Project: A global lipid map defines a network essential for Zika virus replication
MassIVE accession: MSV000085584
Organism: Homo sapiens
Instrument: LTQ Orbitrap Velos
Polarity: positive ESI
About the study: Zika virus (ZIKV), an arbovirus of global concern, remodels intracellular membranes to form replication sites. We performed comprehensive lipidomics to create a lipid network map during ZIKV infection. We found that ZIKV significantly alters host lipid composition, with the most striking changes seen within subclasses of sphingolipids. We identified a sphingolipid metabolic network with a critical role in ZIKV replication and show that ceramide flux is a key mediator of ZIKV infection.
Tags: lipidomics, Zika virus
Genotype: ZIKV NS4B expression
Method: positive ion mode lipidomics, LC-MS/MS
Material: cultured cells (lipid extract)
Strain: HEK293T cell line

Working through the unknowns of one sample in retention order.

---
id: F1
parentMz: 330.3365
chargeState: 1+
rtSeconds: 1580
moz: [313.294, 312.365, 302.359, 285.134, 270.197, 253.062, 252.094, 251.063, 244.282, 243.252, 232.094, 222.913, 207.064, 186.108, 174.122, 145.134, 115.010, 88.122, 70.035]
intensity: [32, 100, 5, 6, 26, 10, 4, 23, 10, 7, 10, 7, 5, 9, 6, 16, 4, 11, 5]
Best ion formula, uncertain: C20H44NO2+.

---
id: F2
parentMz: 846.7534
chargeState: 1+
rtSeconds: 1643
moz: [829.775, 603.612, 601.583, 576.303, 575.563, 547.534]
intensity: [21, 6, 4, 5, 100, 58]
Composition C53H100NO6+; not identified further. Class: Glycerolipids. This scan alone may not settle the call.

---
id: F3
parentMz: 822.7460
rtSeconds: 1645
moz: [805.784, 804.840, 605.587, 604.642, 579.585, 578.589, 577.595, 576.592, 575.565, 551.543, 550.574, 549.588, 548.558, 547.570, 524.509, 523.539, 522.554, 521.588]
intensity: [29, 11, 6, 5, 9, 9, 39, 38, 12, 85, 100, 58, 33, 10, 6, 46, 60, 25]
Composition C51H98NO6+; not identified further. The selected precursor is its M+2 isotope peak.

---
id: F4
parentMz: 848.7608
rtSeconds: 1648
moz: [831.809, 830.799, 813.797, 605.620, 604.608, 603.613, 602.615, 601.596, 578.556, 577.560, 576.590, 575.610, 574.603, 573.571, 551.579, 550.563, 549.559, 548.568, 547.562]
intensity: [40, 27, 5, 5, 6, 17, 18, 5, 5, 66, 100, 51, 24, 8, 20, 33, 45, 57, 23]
Best ion formula, uncertain: C53H100NO6+. The selected precursor is its M+2 isotope peak.

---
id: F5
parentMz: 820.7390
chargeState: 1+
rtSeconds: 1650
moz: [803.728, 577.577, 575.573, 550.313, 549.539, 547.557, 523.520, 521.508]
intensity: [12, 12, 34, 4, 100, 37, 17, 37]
Composition C51H98NO6+; not identified further. This scan alone may not settle the call. Much of the strong signal is not assigned to this ion.

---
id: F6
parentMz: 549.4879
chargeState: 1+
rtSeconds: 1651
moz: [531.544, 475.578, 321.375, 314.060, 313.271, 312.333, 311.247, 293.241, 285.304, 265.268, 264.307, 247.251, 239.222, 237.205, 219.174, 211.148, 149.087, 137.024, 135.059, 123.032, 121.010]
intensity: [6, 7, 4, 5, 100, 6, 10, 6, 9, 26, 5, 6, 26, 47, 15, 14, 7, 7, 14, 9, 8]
Composition C35H65O4+; not identified further. This scan alone may not settle the call.

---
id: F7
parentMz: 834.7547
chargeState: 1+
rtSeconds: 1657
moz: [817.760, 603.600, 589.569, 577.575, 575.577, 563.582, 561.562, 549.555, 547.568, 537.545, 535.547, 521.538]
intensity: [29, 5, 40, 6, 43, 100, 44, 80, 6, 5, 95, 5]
Composition C52H100NO6+; not identified further. This scan alone may not settle the call.

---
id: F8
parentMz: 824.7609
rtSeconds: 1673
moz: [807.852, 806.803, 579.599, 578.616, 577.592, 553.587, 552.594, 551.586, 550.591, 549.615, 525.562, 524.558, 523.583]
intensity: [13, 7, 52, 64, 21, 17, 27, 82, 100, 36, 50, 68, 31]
Best ion formula, uncertain: C51H100NO6+. The selected precursor is its M+2 isotope peak.

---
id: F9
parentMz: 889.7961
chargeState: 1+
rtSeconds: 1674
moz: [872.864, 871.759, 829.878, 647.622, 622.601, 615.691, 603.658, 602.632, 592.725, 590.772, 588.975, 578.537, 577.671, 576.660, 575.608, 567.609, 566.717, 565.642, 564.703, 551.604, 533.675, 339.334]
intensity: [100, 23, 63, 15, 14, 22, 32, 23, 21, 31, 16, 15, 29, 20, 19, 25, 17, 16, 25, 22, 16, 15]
Best ion formula, uncertain: C55H105N2O6+. Another ion of the same compound would help confirm this.

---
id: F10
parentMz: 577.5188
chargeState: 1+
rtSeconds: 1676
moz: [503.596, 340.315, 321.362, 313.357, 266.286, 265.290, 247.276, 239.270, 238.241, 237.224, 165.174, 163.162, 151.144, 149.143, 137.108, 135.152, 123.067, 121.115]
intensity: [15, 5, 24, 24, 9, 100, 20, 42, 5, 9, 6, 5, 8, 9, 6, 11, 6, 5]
Best ion formula, uncertain: C37H69O4+.

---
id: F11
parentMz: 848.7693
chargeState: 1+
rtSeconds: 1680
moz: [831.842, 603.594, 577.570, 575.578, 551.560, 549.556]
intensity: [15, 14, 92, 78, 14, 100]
Best ion formula, uncertain: C53H102NO6+.

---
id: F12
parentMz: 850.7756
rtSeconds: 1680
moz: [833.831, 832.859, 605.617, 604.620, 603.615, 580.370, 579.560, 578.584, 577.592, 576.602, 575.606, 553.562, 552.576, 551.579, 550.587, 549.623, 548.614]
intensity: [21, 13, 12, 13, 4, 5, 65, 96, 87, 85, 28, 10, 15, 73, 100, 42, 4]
Best ion formula, uncertain: C53H102NO6+. The selected precursor is its M+2 isotope peak.

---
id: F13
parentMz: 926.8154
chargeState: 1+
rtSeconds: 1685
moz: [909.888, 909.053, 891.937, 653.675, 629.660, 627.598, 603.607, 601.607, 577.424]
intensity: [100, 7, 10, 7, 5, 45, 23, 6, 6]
Best ion formula, uncertain: C59H108NO6+. Much of the strong signal is not assigned to this ion.

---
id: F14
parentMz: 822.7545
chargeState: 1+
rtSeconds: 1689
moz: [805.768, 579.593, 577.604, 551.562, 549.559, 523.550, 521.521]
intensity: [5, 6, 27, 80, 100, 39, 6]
Best ion formula, uncertain: C51H100NO6+. This scan alone may not settle the call.

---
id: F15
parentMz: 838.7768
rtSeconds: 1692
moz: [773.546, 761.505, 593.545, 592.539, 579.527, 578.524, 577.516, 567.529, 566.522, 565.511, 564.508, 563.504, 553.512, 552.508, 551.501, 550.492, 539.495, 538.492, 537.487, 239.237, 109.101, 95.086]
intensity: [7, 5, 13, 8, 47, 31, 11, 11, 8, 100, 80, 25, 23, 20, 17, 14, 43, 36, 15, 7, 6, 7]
Best ion formula, uncertain: C52H102NO6+. The selected precursor is its M+2 isotope peak.

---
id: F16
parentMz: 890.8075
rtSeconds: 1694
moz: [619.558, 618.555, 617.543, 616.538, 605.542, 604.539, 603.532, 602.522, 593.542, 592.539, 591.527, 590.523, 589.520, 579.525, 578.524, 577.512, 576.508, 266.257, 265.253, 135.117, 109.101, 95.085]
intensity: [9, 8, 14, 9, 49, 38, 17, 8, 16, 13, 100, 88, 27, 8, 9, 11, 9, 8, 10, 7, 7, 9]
Composition C56H106NO6+; not identified further. The selected precursor is its M+2 isotope peak.

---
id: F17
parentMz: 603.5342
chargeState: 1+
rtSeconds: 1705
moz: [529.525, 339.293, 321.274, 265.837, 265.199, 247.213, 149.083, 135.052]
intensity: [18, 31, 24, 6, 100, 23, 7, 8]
Best ion formula, uncertain: C39H71O4+. Much of the strong signal is not assigned to this ion.

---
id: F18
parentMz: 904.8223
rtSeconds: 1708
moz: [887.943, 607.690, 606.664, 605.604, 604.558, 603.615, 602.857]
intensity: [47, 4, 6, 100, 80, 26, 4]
Best ion formula, uncertain: C57H108NO6+. The selected precursor is its M+2 isotope peak.

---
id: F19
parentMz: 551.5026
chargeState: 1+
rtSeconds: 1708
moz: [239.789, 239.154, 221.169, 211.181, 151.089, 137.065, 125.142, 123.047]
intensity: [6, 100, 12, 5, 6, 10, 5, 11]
Composition C35H67O4+; not identified further. This scan alone may not settle the call.

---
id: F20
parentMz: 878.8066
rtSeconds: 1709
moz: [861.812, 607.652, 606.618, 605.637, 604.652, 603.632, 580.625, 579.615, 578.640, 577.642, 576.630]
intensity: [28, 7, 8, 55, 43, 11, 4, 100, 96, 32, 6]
Best ion formula, uncertain: C55H106NO6+. The selected precursor is its M+2 isotope peak.

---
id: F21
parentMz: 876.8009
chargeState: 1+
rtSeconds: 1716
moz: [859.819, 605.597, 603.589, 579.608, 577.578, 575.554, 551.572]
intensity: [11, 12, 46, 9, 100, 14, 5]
Composition C55H106NO6+; not identified further. Class: Glycerolipids. This scan alone may not settle the call.
Annotated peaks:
- m/z 579.608 C39H79O2+

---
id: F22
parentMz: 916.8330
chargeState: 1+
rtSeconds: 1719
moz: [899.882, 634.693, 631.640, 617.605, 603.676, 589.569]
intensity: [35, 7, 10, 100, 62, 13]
Best ion formula, uncertain: C58H110NO6+.
